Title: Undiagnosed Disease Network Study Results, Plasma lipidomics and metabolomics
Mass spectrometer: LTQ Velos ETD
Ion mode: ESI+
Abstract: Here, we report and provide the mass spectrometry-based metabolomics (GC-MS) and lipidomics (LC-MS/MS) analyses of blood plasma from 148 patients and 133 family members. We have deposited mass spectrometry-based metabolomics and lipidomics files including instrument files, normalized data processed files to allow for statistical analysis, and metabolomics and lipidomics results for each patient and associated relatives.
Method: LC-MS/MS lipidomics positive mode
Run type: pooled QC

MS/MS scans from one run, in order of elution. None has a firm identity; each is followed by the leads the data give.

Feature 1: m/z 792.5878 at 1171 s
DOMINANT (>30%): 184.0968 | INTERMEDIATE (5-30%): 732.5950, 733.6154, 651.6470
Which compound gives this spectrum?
Tentative composition C46H83NO7P+.
Peak formulas, by exact mass: 184.0968 = C9H14NO3+

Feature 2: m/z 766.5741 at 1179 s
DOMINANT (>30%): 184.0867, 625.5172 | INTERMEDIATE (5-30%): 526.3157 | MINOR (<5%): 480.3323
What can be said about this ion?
Tentative composition C44H81NO7P+. A better scan would help confirm this.

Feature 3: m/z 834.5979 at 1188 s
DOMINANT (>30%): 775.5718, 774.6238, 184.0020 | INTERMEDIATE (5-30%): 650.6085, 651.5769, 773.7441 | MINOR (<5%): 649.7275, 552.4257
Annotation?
Tentative composition C48H85NO8P+.
